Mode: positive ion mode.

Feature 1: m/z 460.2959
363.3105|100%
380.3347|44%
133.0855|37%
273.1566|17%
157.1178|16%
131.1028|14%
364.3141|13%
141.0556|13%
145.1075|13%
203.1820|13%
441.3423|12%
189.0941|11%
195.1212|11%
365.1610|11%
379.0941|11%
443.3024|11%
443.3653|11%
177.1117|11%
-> Tentatively CCCCCCCCCCCCOCCOCCOCCOCCOS(=O)(=O)O or a related isomer (C20H42O8S, [M+NH4]+). Class: Organic sulfuric acids and derivatives. A better scan would help confirm this. RT 370 s.
Fragment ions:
133.0855: C6H13O3+
141.0556: C7H9O3+
177.1117: C8H17O4+
189.0941: C9H17O2S+
363.3105: C20H43O5+
Possible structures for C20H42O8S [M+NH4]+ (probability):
CCCCCCCCCCCCOCCOCCOCCOCCOS(=O)(=O)O (0.59)
none of these (0.41)

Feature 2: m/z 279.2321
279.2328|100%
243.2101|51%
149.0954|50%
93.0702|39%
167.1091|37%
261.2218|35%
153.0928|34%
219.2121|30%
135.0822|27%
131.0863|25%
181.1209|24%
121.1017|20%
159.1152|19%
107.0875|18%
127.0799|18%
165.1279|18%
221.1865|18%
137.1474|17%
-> Ion formula C18H31O2+; adduct and structure open. RT 380 s.

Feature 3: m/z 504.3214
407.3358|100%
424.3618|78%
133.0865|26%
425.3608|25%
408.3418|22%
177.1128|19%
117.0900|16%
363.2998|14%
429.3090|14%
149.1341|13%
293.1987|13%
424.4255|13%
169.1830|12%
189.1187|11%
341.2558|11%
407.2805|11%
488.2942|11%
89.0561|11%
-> Tentatively C12-alkyl-5-ethoxy-sulfate, CCCCCCCCCCCCOCCOCCOCCOCCOCCOS(=O)(=O)O or a related isomer (C22H46O9S, [M+NH4]+). A better scan would help confirm this. RT 371 s.
Fragment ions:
117.0900: C6H13O2+
133.0865: C6H13O3+
149.1341: C11H17+
177.1128: C8H17O4+
293.1987: C14H29O6+
407.2805: C21H43O5S+
407.3358: C22H47O6+
488.2942: C21H46NO9S+
Possible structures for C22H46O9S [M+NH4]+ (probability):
C12-alkyl-5-ethoxy-sulfate, CCCCCCCCCCCCOCCOCCOCCOCCOCCOS(=O)(=O)O (0.57)
none of these (0.43)

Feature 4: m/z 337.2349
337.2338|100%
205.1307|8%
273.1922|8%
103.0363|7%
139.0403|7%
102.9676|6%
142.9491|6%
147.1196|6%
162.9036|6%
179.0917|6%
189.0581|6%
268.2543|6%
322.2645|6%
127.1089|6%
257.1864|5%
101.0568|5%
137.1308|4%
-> Ion formula C18H34NaO4+; adduct and structure open. This ion alone may not settle the call. RT 386 s.

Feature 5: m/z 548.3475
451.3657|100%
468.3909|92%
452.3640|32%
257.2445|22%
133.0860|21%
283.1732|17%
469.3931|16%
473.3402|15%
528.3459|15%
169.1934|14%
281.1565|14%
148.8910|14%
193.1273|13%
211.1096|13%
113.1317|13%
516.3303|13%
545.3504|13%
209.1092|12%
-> Ion formula probably C24H54NO10S+. A better scan would help confirm this. RT 376 s.

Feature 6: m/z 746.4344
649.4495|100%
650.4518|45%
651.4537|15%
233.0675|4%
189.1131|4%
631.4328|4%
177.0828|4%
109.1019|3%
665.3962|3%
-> Tentative formulas, best first: C34H68NO14S+, score 0.12. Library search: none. RT 384 s.

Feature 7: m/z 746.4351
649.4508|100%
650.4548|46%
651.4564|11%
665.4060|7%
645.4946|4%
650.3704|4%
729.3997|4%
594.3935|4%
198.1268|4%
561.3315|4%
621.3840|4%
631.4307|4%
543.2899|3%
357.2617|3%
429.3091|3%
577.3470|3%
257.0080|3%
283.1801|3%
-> Tentative formulas, best first: C34H68NO14S+, score 0.11. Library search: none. RT 383 s.

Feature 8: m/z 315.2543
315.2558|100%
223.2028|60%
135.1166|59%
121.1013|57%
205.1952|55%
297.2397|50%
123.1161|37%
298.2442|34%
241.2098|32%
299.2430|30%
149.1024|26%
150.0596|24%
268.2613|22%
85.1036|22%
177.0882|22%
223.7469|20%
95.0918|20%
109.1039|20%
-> Ion formula probably C18H35O4+. Much of the strong signal is not assigned to this ion. RT 381 s.

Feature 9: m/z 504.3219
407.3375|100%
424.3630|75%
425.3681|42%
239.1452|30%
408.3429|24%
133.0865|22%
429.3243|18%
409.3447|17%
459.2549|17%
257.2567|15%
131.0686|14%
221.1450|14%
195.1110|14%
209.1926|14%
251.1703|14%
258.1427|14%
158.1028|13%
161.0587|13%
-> Ion formula probably C22H50NO9S+. A better scan would help confirm this. RT 372 s.

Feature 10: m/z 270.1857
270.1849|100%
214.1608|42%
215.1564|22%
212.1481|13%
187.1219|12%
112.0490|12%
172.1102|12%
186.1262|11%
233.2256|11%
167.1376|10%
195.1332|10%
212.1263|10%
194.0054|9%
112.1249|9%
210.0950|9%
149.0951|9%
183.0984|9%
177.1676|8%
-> Ion formula probably C18H24NO+. RT 383 s.

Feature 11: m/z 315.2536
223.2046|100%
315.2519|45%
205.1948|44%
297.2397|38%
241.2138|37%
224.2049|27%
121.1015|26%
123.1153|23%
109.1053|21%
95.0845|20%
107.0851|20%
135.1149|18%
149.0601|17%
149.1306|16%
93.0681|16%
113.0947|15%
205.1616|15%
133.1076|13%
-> Ion C18H35O4+, likely [M+H]+ of C18H34O4; structure open. Class: Glycerolipids. RT 386 s.
Fragment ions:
93.0681: C7H9+
95.0845: C7H11+
107.0851: C8H11+
113.0947: C7H13O+
121.1015: C9H13+
123.1153: C9H15+
149.1306: C11H17+
205.1948: C15H25+
223.2046: C15H27O+
241.2138: C15H29O2+
297.2397: C18H33O3+
315.2519: precursor

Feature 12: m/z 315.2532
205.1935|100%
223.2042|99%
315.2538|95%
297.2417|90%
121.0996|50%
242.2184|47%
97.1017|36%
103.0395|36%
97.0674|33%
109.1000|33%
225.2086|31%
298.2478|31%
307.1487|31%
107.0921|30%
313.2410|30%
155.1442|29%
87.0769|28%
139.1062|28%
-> Tentatively the lipid MG 15:1 (C18H34O4, [M+H]+). RT 387 s.
Fragment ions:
97.1017: C7H13+
103.0395: C4H7O3+
109.1000: C8H13+
121.0996: C9H13+
155.1442: C10H19O+
205.1935: C15H25+
223.2042: C15H27O+
297.2417: C18H33O3+
315.2538: precursor

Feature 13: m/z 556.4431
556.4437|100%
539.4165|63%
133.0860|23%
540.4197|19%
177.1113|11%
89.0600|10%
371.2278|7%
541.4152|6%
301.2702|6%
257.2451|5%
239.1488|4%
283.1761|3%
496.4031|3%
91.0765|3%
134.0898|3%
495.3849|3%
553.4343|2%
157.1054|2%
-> Tentatively Octaethylene glycol monododecyl ether, CCCCCCCCCCCCOCCOCCOCCOCCOCCOCCOCCOCCO or a related isomer (C28H58O9, [M+NH4]+). RT 397 s.
Fragment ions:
89.0600: C4H9O2+
91.0765: C4H11O2+
133.0860: C6H13O3+
177.1113: C8H17O4+
239.1488: C10H23O6+
257.2451: C16H33O2+
283.1761: C12H27O7+
371.2278: C16H35O9+
495.3849: C26H55O8+
539.4165: C28H59O9+
556.4437: precursor
Possible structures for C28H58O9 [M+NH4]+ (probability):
Octaethylene glycol monododecyl ether, CCCCCCCCCCCCOCCOCCOCCOCCOCCOCCOCCOCCO (0.61)
none of these (0.39)

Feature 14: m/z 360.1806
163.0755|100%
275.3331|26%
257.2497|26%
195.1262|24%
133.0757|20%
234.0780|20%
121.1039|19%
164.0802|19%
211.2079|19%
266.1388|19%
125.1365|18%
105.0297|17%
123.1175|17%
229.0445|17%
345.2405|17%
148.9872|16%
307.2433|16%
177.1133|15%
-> Ion formula probably C20H26NO5+. Much of the strong signal is not assigned to this ion. RT 369 s.

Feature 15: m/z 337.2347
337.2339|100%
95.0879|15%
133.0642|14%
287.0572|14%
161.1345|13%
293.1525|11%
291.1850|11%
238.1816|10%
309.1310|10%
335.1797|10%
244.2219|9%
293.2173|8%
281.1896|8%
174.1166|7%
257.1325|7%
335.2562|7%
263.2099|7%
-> Ion formula C18H34NaO4+; adduct and structure open. This ion alone may not settle the call. RT 382 s.

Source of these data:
Organism: Homo sapiens
Acquired on: maXis
Preparation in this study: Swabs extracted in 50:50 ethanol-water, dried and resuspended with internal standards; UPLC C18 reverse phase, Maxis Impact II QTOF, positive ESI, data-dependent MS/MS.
This injection: material: skin swab, chest; method: reverse phase C18, positive ESI, Maxis Impact II; clinical group: healthy; time: Week 8
Project: Lululemon clothes study
